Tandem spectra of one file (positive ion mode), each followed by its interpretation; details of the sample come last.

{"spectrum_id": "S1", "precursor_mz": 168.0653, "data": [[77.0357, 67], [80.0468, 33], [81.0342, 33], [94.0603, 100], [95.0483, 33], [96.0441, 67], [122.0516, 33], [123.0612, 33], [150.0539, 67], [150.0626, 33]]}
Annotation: Likely formula C8H9NO3 ([M+H]+, ion C8H10NO3+). Much of the strong signal is not assigned to this ion. RT = 2.7 min

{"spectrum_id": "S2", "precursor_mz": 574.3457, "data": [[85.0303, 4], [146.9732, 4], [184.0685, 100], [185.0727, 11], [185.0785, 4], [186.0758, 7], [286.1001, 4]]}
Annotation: Tentative composition C27H54NNaO8P+. This ion alone may not settle the call. Much of the strong signal is not assigned to this ion. RT = 2.7 min

{"spectrum_id": "S3", "precursor_mz": 588.3026, "data": [[86.0922, 14], [162.9510, 28], [162.9635, 28], [529.1947, 14], [529.2302, 100, "C24H43KO8P+ (loss of C3H9N)"]]}
Annotation: Tentative composition C27H52KNO8P+. This ion alone may not settle the call. Estimated probability 0.82. RT = 2.7 min

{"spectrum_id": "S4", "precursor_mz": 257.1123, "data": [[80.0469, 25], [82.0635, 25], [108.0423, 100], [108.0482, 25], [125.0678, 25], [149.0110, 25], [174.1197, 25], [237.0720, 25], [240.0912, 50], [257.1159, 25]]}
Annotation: [M+H]+ of C11H16N2O5; best candidate, uncertain: 1-(beta-Ribofuranosyl)-1,4-dihydronicotinamide, NC(=O)C1=CN(C2OC(CO)C(O)C2O)C=CC1. RT = 2.7 min

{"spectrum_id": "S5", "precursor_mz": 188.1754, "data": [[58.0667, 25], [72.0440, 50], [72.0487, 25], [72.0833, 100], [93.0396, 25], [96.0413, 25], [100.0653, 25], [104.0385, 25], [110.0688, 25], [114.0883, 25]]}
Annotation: Tentative composition C9H22N3O+. A better scan would help confirm this. Much of the strong signal is not assigned to this ion. RT = 2.7 min

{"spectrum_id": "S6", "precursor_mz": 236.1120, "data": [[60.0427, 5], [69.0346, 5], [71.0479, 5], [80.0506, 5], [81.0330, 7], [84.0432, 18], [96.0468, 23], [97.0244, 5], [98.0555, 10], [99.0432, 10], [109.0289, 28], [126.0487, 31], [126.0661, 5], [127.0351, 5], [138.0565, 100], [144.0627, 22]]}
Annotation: Likely formula C9H17NO6 ([M+H]+, ion C9H18NO6+). RT = 2.7 min

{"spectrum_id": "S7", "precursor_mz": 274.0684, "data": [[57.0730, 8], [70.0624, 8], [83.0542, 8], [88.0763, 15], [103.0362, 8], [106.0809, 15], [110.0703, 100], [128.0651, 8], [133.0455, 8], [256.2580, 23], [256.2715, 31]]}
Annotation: Ion formula C9H17KNO6+; adduct and structure open. This ion alone may not settle the call. Much of the strong signal is not assigned to this ion. The spectrum may be mixed. RT = 2.7 min

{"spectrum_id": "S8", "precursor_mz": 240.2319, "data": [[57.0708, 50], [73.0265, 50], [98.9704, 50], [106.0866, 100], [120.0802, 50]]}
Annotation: Tentative composition C15H30NO+. A better scan would help confirm this. Much of the strong signal is not assigned to this ion. RT = 2.7 min

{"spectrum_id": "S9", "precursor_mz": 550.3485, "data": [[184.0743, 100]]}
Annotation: Ion formula C27H53NO8P+; adduct and structure open. Class: Glycerophospholipids. A better scan would help confirm this. Estimated probability 0.96. RT = 2.7 min.
Structure candidates for C27H53NO8P [M+H]+, most likely first: CCCCCCCCC=CCCCCCCCC(=O)OC(COC=O)COP(=O)(O)OCC[N+](C)(C)C (0.06); CCCCCCCCC=CCCCCCCCC(=O)OCC(COP(=O)(O)OCC[N+](C)(C)C)OC=O (0.06); something else (0.88)

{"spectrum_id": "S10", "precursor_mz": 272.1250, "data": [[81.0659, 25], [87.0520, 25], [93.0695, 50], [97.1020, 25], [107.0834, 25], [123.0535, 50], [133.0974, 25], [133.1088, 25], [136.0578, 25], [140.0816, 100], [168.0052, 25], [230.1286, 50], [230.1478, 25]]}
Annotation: Losses from the precursor: C5H8O4 to 140.0816. Fragments with one fitting formula: 97.1020 C7H13+, 93.0695 C7H9+. No formula scored well. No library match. RT = 2.7 min

{"spectrum_id": "S11", "precursor_mz": 414.3548, "data": [[81.0697, 37, "C6H9+"], [85.0290, 100, "C4H5O2+"], [355.2792, 18], [414.3533, 55, "C24H48NO4+ (precursor)"]]}
Annotation: Tentative composition C24H48NO4+. Estimated probability 0.53. RT = 2.7 min

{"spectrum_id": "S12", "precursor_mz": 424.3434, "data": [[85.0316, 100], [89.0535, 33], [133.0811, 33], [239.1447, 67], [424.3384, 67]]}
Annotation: Tentative composition C25H46NO4+. A better scan would help confirm this. Much of the strong signal is not assigned to this ion. RT = 2.7 min

{"spectrum_id": "S13", "precursor_mz": 608.3910, "data": [[184.0762, 100, "C12H10NO+"], [550.3724, 9], [591.3400, 4], [606.4849, 4], [608.3967, 37, "C30H59NO9P+ (precursor)"]]}
Annotation: Likely the lipid PC 22:1;O (C30H59NO9P, [M]+). Estimated probability 0.79. RT = 2.7 min

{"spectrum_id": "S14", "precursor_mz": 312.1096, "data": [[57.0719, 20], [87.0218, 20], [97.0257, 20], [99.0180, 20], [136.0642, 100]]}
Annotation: Fragments with one fitting formula: 99.0180 C3H3N2O2+. No formula scored well. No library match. RT = 2.7 min

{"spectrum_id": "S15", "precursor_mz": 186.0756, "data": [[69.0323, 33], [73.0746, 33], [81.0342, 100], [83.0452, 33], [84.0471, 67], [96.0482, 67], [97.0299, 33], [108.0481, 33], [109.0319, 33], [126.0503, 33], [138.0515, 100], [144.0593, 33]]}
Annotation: Tentative composition C8H12NO4+. Much of the strong signal is not assigned to this ion. RT = 2.7 min

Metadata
Source: Homo sapiens
Instrument: ABI Sciex 6600 TripleTOF
Study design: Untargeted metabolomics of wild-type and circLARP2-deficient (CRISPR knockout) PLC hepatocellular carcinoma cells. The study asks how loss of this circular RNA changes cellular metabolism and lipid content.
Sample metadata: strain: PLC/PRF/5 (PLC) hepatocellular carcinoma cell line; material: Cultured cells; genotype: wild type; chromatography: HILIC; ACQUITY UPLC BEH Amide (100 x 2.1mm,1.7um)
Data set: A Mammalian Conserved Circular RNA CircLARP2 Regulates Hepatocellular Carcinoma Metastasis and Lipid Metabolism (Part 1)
